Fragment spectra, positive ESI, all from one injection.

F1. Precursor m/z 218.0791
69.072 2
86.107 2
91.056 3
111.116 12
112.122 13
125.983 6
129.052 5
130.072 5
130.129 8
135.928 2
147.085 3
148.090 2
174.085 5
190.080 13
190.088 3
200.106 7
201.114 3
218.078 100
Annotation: Tentative composition C10H13NNaO3+. It comes off at 15.4 min.

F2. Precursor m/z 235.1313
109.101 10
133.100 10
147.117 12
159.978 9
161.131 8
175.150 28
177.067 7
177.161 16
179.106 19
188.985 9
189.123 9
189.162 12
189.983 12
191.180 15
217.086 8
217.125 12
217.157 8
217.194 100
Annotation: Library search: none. No formula scored well. Small ions: 147.117 C11H15+. It comes off at 15.4 min.

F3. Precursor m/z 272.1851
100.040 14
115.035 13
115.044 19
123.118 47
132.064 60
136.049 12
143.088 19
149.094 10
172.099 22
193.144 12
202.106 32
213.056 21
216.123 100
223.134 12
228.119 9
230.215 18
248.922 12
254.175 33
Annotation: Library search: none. Formula candidates: C14H26NO4+ 0.89. Top candidate: [M+H]+ of C14H25NO4. Under C14H26NO4+: fragment formulas: 254.175 C14H24NO3+, 223.134 C13H19O3+, 216.123 C10H18NO4+, 202.106 C9H16NO4+, 193.144 C9H21O4+, 132.064 C5H10NO3+, 123.118 C9H15+, 100.040 C4H6NO2+. Mass differences fit H2O to 254.175, C4H8 to 216.123. It comes off at 15.4 min.

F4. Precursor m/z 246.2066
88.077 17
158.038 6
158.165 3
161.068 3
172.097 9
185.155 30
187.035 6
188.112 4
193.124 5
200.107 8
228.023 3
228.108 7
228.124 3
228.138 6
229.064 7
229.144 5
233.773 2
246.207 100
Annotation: Tentative composition C13H28NO3+. It comes off at 15.4 min.

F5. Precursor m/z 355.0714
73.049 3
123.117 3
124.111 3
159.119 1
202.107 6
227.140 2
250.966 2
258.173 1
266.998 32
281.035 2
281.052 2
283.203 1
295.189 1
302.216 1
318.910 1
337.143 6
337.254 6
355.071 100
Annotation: Reads as siloxane background ion. This scan alone may not settle the call. It comes off at 15.4 min.

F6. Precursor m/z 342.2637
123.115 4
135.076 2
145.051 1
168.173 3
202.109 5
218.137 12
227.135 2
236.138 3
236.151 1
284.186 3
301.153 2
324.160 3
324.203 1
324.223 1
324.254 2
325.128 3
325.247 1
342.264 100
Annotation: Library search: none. Formula candidates: C19H36NO4+ 0.74. Top candidate: [M+H]+ of C19H35NO4. Under C19H36NO4+: assigned ions: 324.254 C19H34NO3+, 284.186 C15H26NO4+, 218.137 C10H20NO4+, 202.109 C9H16NO4+, 168.173 C11H22N+, 145.051 C6H9O4+. Mass differences fit H2O to 324.254. It comes off at 15.5 min.

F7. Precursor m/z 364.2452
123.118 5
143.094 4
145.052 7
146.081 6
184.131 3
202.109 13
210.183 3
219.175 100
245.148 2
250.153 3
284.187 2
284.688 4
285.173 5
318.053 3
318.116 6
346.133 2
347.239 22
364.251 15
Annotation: Tentative composition C21H34NO4+. This scan alone may not settle the call. It comes off at 15.5 min.
Peak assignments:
123.118 C9H15+
146.081 C6H12NO3+
202.109 C9H16NO4+
219.175 C15H23O+
364.251 precursor

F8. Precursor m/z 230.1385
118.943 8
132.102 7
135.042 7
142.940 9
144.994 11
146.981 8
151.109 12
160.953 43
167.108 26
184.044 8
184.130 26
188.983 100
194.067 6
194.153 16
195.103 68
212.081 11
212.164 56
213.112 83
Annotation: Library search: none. No formula scored well. Mass differences fit NH3 to 213.112, H2O + NH3 to 195.103. It comes off at 15.5 min.

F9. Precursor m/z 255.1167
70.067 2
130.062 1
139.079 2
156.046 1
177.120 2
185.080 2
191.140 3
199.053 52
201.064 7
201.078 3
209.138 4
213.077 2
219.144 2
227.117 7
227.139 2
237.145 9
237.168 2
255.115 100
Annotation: The ion is C12H19N2O2S+. This scan alone may not settle the call. It comes off at 15.5 min.
Peak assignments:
199.053 C8H11N2O2S+
255.115 precursor

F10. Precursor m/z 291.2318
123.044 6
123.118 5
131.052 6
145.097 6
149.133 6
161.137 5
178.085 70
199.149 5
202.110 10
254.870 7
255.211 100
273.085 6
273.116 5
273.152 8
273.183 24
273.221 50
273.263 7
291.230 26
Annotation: Likely formula C19H30O2 ([M+H]+, ion C19H31O2+). Likely class: Steroids and steroid derivatives. It comes off at 15.5 min.
Peak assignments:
123.044 C7H7O2+
123.118 C9H15+
149.133 C11H17+
255.211 C19H27+
273.221 C19H29O+
291.230 precursor

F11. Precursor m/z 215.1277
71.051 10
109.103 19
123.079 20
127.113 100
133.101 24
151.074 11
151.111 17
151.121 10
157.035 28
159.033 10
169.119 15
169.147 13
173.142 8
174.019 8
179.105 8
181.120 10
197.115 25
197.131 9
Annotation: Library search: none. Formula candidates: C11H19O4+ 0.85. Top candidate: [M+H]+ of C11H18O4. Under C11H19O4+: fragments: 179.105 C11H15O2+, 151.111 C10H15O+, 133.101 C10H13+, 127.113 C8H15O+, 123.079 C8H11O+, 109.103 C8H13+. Mass differences fit CH2O2 + H2O to 151.111. It comes off at 15.5 min.

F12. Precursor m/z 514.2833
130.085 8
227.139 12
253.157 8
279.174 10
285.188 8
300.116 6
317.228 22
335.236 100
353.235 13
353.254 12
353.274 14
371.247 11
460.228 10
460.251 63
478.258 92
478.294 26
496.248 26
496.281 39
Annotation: Likely formula C26H43NO7S ([M+H]+, ion C26H44NO7S+). It comes off at 15.6 min.
Peak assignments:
130.085 C6H12NO2+
253.157 C18H21O+
279.174 C20H23O+
285.188 C16H29O2S+
335.236 C24H31O+
460.251 C26H38NO4S+
Possible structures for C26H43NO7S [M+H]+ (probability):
0.38 7-oxo-taurodeoxycholate, CC(CCC(=O)NCCS(=O)(=O)O)C1CCC2C3C(=O)CC4CC(O)CCC4(C)C3CC(O)C12C
0.04 CC(CCC(=O)NCCS(=O)(=O)O)C1CCC23C4C(CC(O)C12C)C1(C)CCC(O)CC1CC43O
0.58 none of these

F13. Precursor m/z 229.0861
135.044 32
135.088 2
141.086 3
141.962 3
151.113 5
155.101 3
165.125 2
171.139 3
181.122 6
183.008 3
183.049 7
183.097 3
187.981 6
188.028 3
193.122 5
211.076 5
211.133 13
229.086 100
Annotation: Tentative composition C14H13O3+. It comes off at 15.6 min.

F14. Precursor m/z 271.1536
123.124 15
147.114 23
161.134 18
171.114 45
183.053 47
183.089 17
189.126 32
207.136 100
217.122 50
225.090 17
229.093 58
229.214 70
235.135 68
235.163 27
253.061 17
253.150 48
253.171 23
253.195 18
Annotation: Tentative composition C14H23O5+. It comes off at 15.6 min.

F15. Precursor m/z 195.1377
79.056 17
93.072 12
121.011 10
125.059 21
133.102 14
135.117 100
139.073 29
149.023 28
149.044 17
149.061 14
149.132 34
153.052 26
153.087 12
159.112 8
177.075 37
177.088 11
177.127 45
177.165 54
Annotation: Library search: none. No formula scored well. Mass differences fit H2O to 177.127, CH2O2 to 149.132, C2H4O2 to 135.117. Small ions: 133.102 C10H13+. It comes off at 15.6 min.

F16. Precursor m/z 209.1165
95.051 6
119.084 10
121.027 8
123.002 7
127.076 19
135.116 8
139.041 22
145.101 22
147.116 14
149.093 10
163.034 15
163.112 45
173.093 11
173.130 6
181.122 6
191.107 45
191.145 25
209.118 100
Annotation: Likely formula C12H16O3 ([M+H]+, ion C12H17O3+). It comes off at 15.6 min.
Peak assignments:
119.084 C9H11+
121.027 C7H5O2+
127.076 C7H11O2+
135.116 C10H15+
139.041 C7H7O3+
145.101 C11H13+
147.116 C11H15+
163.112 C11H15O+
181.122 C11H17O2+
191.107 C12H15O2+
209.118 precursor

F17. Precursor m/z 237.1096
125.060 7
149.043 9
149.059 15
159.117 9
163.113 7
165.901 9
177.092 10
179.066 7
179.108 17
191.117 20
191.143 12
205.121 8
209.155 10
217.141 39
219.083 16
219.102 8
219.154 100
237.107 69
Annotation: Tentative composition C13H17O4+. This spectrum alone may not be enough to confirm it. It comes off at 15.6 min.

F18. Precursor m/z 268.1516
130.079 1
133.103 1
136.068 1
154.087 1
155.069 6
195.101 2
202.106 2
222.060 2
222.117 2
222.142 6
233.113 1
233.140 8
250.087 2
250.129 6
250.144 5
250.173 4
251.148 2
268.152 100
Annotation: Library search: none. Formula candidates: C12H21F3NO2+ 0.12. Mass differences fit H2O + NH3 to 233.113. It comes off at 15.6 min.

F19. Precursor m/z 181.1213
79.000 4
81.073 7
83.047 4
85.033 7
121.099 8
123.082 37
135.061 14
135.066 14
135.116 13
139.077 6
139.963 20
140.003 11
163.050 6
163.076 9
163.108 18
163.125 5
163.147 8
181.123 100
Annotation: Tentative composition C11H17O2+. It comes off at 15.6 min.

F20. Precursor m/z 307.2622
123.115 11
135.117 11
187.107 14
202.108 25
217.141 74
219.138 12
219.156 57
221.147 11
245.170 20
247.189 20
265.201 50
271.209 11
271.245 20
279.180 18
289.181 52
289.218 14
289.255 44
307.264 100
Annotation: Tentative composition C20H35O2+. It comes off at 15.6 min.

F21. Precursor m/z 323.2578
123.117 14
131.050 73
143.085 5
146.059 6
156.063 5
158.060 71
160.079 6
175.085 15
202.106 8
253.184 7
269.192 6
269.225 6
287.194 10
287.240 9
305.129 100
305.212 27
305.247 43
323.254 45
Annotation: Tentative composition C20H35O3+. This ion alone may not settle the call. It comes off at 15.6 min.

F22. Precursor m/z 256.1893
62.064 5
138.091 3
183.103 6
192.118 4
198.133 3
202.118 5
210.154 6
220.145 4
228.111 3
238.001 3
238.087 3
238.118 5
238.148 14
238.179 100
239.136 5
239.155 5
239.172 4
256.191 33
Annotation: Tentative composition C14H26NO3+. It comes off at 15.6 min.
Peak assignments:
183.103 C10H15O3+
238.179 C14H24NO2+
256.191 precursor

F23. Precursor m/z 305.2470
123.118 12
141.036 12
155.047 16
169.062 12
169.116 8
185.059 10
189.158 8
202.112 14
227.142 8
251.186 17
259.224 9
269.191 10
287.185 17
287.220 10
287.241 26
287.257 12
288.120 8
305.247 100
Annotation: Tentative composition C20H33O2+. It comes off at 15.6 min.

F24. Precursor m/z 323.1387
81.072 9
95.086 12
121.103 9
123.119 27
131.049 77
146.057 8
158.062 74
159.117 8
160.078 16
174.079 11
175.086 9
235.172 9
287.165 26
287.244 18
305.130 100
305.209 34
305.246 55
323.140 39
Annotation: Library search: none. No formula scored well. Mass differences fit H2O to 305.130. Small ions: 159.117 C12H15+, 121.103 C9H13+, 95.086 C7H11+. It comes off at 15.6 min.

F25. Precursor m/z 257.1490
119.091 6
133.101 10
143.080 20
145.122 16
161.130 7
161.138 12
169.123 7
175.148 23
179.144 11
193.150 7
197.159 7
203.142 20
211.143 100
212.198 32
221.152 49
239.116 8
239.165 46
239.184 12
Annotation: Tentative composition C12H21N2O4+. This scan alone may not settle the call. It comes off at 15.7 min.

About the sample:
Source: Aspergillus sydowii
Mass spectrometer: TripleTOF 5600
Preparation in this study: Cell-free supernatant lyophilized, extracted with cold acetone, resuspended in water:acetonitrile 95:5. Phenyl-Hexyl nanoLC, TripleTOF 5600+ ESI positive, data-dependent acquisition.
This injection: strain: EXF-12860; method: TripleTOF 5600+ positive, Phenyl-Hexyl nanoLC; material: culture supernatant; treatment: 1 M NaCl (optimal); time: 4 days
Title: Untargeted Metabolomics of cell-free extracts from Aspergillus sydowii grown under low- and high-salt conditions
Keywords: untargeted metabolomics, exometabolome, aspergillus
